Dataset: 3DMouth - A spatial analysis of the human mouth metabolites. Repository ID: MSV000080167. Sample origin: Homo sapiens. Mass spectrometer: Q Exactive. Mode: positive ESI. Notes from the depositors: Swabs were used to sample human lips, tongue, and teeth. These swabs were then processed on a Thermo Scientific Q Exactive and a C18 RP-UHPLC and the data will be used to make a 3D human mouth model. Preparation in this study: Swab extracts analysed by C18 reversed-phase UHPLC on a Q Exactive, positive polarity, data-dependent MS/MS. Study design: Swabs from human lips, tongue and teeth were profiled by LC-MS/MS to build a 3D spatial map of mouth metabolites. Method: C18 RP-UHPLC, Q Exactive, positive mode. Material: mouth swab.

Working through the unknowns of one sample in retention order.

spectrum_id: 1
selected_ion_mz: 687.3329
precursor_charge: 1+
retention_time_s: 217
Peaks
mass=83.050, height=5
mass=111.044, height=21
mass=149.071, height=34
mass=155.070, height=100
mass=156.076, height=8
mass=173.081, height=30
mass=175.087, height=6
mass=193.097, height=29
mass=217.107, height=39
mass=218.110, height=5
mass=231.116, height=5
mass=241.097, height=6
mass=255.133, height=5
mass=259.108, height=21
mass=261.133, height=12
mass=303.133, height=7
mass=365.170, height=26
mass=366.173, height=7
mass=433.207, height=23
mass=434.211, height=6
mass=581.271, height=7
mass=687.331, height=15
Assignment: Tentative composition C32H51N2O14+. Confidence 0.85.
Assigned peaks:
- 687.331 = C32H51N2O14+ precursor
- 581.271 = C28H41N2O11+
- 365.170 = C18H25N2O6+
- 303.133 = C16H19N2O4+
- 261.133 = C12H21O6+
- 259.108 = C14H15N2O3+
- 255.133 = C12H19N2O4+
- 241.097 = C14H13N2O2+
- 231.116 = C18H15+
- 217.107 = C10H17O5+
- 193.097 = C10H13N2O2+
- 173.081 = C8H13O4+
- 149.071 = C8H9N2O+
- 111.044 = C6H7O2+
- 83.050 = C5H7O+

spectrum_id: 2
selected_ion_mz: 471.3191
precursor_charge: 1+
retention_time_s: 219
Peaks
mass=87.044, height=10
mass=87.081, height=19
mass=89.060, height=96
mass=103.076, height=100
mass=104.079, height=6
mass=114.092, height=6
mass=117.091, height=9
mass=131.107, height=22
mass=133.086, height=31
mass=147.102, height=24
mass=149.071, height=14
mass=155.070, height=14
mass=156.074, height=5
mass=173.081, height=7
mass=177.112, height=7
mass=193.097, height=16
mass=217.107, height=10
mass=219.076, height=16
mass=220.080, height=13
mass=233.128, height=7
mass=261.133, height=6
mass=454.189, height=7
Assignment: Fragments with one fitting formula: 89.060 C4H9O2+, 87.044 C4H7O2+. Commonly read as 89.060 (polyethylene glycol unit), though other structures fit.

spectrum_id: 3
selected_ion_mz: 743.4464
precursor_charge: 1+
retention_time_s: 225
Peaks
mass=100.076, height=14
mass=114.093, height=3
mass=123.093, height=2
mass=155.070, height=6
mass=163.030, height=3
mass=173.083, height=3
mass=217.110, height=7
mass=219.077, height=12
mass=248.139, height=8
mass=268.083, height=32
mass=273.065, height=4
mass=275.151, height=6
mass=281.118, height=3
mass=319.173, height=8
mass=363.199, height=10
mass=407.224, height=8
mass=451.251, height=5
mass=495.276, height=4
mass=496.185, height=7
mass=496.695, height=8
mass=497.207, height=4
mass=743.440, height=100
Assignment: Fragments with one fitting formula: 114.093 C6H12NO+.

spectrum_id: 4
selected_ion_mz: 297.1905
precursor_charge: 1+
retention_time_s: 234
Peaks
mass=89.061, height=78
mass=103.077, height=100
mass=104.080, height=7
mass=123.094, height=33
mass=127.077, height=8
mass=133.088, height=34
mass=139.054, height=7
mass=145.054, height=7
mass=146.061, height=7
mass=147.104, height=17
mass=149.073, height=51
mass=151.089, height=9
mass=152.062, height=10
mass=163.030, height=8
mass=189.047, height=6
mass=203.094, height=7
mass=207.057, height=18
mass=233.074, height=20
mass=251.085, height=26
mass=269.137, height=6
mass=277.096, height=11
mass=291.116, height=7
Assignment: Tentative composition C13H29O7+. This scan alone may not settle the call. Much of the strong signal is not assigned to this ion.

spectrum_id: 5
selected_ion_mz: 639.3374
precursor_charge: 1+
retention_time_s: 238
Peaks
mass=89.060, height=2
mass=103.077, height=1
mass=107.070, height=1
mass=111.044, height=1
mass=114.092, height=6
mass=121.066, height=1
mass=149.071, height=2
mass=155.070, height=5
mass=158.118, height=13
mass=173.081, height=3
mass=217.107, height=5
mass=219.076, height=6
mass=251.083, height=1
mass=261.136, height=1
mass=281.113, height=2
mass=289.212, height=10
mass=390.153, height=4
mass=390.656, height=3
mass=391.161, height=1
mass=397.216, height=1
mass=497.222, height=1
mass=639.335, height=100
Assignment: Tentative composition C28H56KO13+. Another ion of the same compound would help confirm this.

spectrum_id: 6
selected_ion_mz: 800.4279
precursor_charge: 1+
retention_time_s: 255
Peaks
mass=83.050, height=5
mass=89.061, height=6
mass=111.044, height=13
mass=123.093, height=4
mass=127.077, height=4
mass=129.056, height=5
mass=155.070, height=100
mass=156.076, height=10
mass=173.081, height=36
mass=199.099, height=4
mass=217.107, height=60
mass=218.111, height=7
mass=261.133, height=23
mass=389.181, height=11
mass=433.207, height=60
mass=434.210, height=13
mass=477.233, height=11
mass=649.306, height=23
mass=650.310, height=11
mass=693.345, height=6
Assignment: Fragments with one fitting formula: 89.061 C4H9O2+, 83.050 C5H7O+.

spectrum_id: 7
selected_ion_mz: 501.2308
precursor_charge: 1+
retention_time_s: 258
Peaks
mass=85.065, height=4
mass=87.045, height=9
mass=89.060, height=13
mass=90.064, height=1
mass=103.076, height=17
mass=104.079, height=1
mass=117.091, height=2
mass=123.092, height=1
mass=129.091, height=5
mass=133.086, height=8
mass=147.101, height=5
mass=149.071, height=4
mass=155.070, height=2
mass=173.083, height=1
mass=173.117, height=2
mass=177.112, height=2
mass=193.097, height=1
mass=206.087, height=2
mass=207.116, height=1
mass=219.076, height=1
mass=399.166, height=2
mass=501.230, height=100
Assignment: Likely formula C22H38O11 ([M+Na]+, ion C22H38NaO11+). Another ion of the same compound would help confirm this. Confidence 0.72.
Assigned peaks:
- 501.230 = C22H38NaO11+ precursor
- 177.112 = C8H17O4+
- 173.117 = C9H17O3+
- 147.101 = C7H15O3+
- 133.086 = C6H13O3+
- 129.091 = C7H13O2+
- 117.091 = C6H13O2+
- 103.076 = C5H11O2+
- 89.060 = C4H9O2+
- 87.045 = C4H7O2+
- 85.065 = C5H9O+

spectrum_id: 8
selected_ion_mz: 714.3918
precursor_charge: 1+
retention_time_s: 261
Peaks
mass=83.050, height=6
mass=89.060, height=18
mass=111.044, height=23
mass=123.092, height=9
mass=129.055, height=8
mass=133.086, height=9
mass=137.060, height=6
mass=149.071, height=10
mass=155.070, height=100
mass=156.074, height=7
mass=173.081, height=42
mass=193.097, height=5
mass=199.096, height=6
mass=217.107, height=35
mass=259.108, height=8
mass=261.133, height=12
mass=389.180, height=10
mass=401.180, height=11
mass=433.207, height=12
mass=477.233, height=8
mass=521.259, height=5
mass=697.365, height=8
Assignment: Likely formula C32H56O16 ([M+NH4]+, ion C32H60NO16+). Confidence 0.89.
Assigned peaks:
- 697.365 = C32H57O16+ (NH3 lost)
- 521.259 = C24H41O12+
- 477.233 = C22H37O11+
- 433.207 = C20H33O10+
- 389.180 = C18H29O9+
- 261.133 = C12H21O6+
- 217.107 = C10H17O5+
- 199.096 = C10H15O4+
- 173.081 = C8H13O4+
- 137.060 = C8H9O2+
- 133.086 = C6H13O3+
- 129.055 = C6H9O3+
- 111.044 = C6H7O2+
- 89.060 = C4H9O2+
- 83.050 = C5H7O+
